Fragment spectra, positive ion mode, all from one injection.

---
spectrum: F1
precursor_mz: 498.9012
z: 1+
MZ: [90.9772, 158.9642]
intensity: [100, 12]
Likely salt cluster ion: C7H3O10F6Na6+. Confidence 0.80. tR 0.8 min. Energy setting: 55.

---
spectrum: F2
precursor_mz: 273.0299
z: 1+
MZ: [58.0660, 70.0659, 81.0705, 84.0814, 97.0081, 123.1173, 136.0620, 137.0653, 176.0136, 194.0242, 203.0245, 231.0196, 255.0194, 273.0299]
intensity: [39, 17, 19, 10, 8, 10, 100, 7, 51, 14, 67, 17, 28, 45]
Losses from the precursor: H2O to 255.0194, C2H2O to 231.0196. By mass alone: 81.0705 C6H9+, 70.0659 C4H8N+. tR 1.2 min. Energy setting: 55.

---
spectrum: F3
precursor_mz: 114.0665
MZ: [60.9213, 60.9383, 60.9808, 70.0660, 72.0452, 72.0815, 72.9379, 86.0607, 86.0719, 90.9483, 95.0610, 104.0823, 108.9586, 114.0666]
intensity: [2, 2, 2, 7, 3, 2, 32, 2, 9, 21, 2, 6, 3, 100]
Tentatively Creatinine, CN1CC(=O)NC1=N (C4H7N3O, [M+H]+). tR 0.9 min. Energy setting: 55.

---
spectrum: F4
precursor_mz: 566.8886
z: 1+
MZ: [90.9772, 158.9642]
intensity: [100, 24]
Likely salt cluster ion: C8H8O16Na9+. Confidence 0.90. tR 0.8 min. Energy setting: 55.

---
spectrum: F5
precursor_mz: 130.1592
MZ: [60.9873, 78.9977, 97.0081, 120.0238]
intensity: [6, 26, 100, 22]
Best ion formula, uncertain: C8H20N+. Much of the strong signal is not assigned to this ion. The spectrum may be mixed. tR 1.8 min. Energy setting: 55.

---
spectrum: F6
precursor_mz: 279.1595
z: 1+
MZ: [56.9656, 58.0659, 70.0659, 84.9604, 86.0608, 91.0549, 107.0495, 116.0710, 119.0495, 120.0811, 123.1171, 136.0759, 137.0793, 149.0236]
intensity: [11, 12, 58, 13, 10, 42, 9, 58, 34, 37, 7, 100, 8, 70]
By mass alone: 149.0236 C8H5O3+, 123.1171 C9H15+, 120.0811 C8H10N+, 116.0710 C5H10NO2+, 107.0495 C7H7O+, 91.0549 C7H7+, 86.0608 C4H8NO+, 70.0659 C4H8N+. tR 1.4 min. Energy setting: 55.

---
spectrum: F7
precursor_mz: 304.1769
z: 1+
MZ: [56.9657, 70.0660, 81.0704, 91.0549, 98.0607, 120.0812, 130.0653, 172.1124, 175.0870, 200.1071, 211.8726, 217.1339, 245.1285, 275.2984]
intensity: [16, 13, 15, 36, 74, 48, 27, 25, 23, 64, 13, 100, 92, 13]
Likely N=C(N)NCCCC1NC(=O)C(Cc2ccccc2)NC1=O or a close isomer (C15H21N5O2, [M+H]+). Confidence 0.76. tR 1.7 min. Energy setting: 55.
Assigned peaks: 70.0660: C4H8N+; 81.0704: C6H9+; 91.0549: C7H7+; 98.0607: C5H8NO+; 120.0812: C8H10N+; 130.0653: C9H8N+; 172.1124: C12H14N+; 175.0870: C10H11N2O+; 200.1071: C13H14NO+; 217.1339: C13H17N2O+ (C2H5N3O lost)
Chance of each structure for C15H21N5O2 [M+H]+: 0.76 N=C(N)NCCCC1NC(=O)C(Cc2ccccc2)NC1=O; 0.24 other

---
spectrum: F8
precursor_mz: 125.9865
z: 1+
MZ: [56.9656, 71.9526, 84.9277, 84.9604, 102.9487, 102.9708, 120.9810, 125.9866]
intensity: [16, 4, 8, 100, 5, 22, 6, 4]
Likely calcium adduct ion: CaC3H4NO2+. Confidence 0.65. tR 0.7 min. Energy setting: 55.

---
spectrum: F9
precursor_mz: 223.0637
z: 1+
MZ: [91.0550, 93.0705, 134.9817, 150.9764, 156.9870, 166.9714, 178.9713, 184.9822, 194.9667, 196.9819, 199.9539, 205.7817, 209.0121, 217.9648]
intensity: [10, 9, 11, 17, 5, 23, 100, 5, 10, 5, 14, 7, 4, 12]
By mass alone: 93.0705 C7H9+, 91.0550 C7H7+. The spectrum may be mixed. tR 1.7 min. Energy setting: 55.

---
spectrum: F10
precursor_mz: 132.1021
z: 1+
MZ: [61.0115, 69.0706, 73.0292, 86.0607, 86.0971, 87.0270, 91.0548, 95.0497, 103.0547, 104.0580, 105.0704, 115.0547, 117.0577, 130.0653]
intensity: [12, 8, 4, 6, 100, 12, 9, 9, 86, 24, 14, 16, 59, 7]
The ion is C6H14NO2+. A better scan would help confirm this. Much of the strong signal is not assigned to this ion. tR 1.1 min. Energy setting: 55.

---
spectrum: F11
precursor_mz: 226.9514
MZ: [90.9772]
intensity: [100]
Likely inorganic or metal-containing ion. Confidence 0.65. tR 1.0 min. Energy setting: 55.

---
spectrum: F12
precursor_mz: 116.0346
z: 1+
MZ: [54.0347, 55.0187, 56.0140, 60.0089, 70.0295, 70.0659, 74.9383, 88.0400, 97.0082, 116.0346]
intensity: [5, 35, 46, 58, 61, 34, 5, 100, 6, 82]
Likely formula C4H5NO3 ([M+H]+, ion C4H6NO3+). Confidence 0.83. tR 1.4 min. Energy setting: 55.
Assigned peaks: 54.0347: C3H4N+ (CH2O3 lost); 55.0187: C3H3O+ (CH3NO2 lost); 56.0140: C2H2NO+ (C2H4O2 lost); 60.0089: CH2NO2+ (C3H4O lost); 70.0295: C3H4NO+ (CH2O2 lost); 88.0400: C3H6NO2+ (CO lost); 116.0346: C4H6NO3+ precursor
Chance of each structure for C4H5NO3 [M+H]+: 0.27 N-Hydroxysuccinimide, O=C1CCC(=O)N1O; 0.73 other

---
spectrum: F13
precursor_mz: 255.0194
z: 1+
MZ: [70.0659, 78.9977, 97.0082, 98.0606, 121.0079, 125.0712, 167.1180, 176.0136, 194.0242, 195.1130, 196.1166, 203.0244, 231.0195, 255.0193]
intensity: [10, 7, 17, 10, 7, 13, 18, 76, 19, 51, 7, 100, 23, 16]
Not annotated. tR 1.2 min. Energy setting: 55.

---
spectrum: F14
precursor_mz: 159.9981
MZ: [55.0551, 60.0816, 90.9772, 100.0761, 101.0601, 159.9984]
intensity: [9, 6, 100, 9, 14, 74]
No annotation. tR 0.9 min. Energy setting: 55.

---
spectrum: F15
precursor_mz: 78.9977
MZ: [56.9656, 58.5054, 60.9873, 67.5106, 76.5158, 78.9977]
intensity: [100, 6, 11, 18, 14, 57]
Likely inorganic or metal-containing ion. Confidence 0.80. tR 1.9 min. Energy setting: 55.

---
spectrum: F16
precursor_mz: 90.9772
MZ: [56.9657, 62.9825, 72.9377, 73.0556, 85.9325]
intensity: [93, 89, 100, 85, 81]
Likely inorganic or metal-containing ion. Confidence 0.65. tR 0.8 min. Energy setting: 55.

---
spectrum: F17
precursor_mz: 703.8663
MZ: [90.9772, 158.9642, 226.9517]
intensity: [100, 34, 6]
Likely salt cluster ion: C2H17NO17SNa15+. Confidence 0.73. tR 0.9 min. Energy setting: 55.

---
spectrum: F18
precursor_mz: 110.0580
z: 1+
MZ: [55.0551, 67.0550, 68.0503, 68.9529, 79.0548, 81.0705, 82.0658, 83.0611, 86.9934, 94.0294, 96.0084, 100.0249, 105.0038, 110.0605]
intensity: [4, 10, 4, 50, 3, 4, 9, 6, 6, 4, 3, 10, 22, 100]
Likely formula C6H7NO ([M+H]+, ion C6H8NO+). The spectrum may be mixed. tR 1.4 min. Energy setting: 55.

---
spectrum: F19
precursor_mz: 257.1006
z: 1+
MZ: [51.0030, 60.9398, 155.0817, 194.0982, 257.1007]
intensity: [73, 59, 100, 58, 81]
The ion is C11H14N4NaO2+. Another ion of the same compound would help confirm this. Much of the strong signal is not assigned to this ion. tR 0.9 min. Energy setting: 55.

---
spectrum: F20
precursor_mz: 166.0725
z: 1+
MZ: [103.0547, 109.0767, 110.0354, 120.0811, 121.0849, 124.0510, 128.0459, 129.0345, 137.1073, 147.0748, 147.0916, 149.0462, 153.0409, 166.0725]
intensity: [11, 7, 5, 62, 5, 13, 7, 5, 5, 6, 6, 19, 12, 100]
Best ion formula, uncertain: C6H8N5O+. The call may need more than this one scan. tR 0.9 min. Energy setting: 55.

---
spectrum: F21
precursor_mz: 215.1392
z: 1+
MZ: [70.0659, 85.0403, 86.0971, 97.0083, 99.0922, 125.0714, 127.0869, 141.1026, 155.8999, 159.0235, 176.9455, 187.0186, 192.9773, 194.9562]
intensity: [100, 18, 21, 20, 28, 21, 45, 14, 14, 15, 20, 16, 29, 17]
Likely formula C10H18N2O3 ([M+H]+, ion C10H19N2O3+). Confidence 0.75. tR 1.8 min. Energy setting: 55.
Assigned peaks: 70.0659: C4H8N+; 85.0403: C3H5N2O+; 86.0971: C5H12N+; 99.0922: C5H11N2+; 125.0714: C6H9N2O+ (C4H10O2 lost); 127.0869: C6H11N2O+ (C4H8O2 lost); 141.1026: C7H13N2O+ (C3H6O2 lost)

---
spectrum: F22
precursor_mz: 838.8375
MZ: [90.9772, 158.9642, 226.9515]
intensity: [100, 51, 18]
Likely salt cluster ion: C12H12O24Na13+. Confidence 0.90. tR 0.8 min. Energy setting: 55.

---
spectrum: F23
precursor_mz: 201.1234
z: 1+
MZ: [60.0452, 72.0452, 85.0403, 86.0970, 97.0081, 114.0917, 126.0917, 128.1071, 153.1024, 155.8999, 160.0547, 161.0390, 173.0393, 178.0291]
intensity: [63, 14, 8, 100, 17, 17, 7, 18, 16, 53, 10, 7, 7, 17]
Likely formula C9H16N2O3 ([M+H]+, ion C9H17N2O3+). Confidence 0.76. tR 2.0 min. Energy setting: 55.
Assigned peaks: 60.0452: C2H6NO+; 72.0452: C3H6NO+; 85.0403: C3H5N2O+; 86.0970: C5H12N+; 114.0917: C6H12NO+ (C3H5NO2 lost); 126.0917: C7H12NO+ (C2H5NO2 lost); 128.1071: C7H14NO+ (C2H3NO2 lost); 153.1024: C8H13N2O+ (CH4O2 lost)
Chance of each structure for C9H16N2O3 [M+H]+: 0.43 CC(C)CC1N=C(O)C(CO)N=C1O; 0.05 Cyclo-(Ile-Ser), CCC(C)C1NC(=O)C(CO)NC1=O; 0.52 other

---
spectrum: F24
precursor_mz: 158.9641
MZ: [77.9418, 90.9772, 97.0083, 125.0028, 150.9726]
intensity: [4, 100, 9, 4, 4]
Likely inorganic or metal-containing ion. Confidence 0.65. tR 0.9 min. Energy setting: 55.

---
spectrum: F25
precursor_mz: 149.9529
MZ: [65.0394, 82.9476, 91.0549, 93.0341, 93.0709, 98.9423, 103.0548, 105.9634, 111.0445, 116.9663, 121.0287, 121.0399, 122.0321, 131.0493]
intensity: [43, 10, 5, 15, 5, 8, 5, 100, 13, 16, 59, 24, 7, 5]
Losses from the precursor: CO2 to 105.9634. tR 2.0 min. Energy setting: 55.

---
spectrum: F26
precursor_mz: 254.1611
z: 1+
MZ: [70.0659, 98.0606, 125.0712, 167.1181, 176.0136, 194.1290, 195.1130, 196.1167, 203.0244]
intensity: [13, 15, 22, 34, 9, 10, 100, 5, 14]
Tentatively Verpacamide A, NC(N)=NCCCC1NC(=O)C2CCCN2C1=O or a related isomer (C11H19N5O2, [M+H]+). Confidence 0.57. tR 1.1 min. Energy setting: 55.
Assigned peaks: 70.0659: C4H8N+; 98.0606: C5H8NO+; 125.0712: C6H9N2O+; 167.1181: C9H15N2O+ (C2H5N3O lost); 194.1290: C10H16N3O+ (CH4N2O lost); 195.1130: C10H15N2O2+ (CH5N3 lost)
Chance of each structure for C11H19N5O2 [M+H]+: 0.57 Verpacamide A, NC(N)=NCCCC1NC(=O)C2CCCN2C1=O; 0.43 other

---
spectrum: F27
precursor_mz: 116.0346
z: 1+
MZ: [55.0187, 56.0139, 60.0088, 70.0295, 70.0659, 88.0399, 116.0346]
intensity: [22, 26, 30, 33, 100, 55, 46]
Likely formula C4H5NO3 ([M+H]+, ion C4H6NO3+). Confidence 0.80. tR 1.1 min. Energy setting: 55.
Assigned peaks: 55.0187: C3H3O+ (CH3NO2 lost); 56.0139: C2H2NO+ (C2H4O2 lost); 60.0088: CH2NO2+ (C3H4O lost); 70.0295: C3H4NO+ (CH2O2 lost); 88.0399: C3H6NO2+ (CO lost); 116.0346: C4H6NO3+ precursor
Chance of each structure for C4H5NO3 [M+H]+: 0.26 N-Hydroxysuccinimide, O=C1CCC(=O)N1O; 0.74 other

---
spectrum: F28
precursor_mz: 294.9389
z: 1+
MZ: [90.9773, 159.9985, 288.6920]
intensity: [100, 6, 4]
Likely inorganic or metal-containing ion. Confidence 0.65. tR 0.8 min. Energy setting: 55.

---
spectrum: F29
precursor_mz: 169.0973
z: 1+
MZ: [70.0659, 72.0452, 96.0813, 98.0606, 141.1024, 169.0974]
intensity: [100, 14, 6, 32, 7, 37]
Likely Cyclo(-Ala-Pro), CC1N=C(O)C2CCCN2C1=O (C8H12N2O2, [M+H]+). Class: Carboxylic acids and derivatives. Confidence 0.71. tR 1.2 min. Energy setting: 55.
Assigned peaks: 70.0659: C4H8N+ pyrrolinium (proline/pyrrolidine immonium); 72.0452: C3H6NO+ (C5H7NO lost); 96.0813: C6H10N+ (C2H3NO2 lost); 98.0606: C5H8NO+ (C3H5NO lost); 141.1024: C7H13N2O+ (CO lost); 169.0974: C8H13N2O2+ precursor
Chance of each structure for C8H12N2O2 [M+H]+: 0.71 Cyclo(-Ala-Pro), CC1N=C(O)C2CCCN2C1=O; 0.29 other

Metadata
Organism: Bacteroides thetaiotaomicron
Mass spectrometer: Thermo Q-Exactive HF
Method: Fmoc-derivatization-LC-HRMS
Material: microbial cells
Time: 24 h
Strain: ATCC 29148
Treatment: 13C-labelled inulin tracer
This injection: sample source: Bacteroides thetaiotaomicron cells
Data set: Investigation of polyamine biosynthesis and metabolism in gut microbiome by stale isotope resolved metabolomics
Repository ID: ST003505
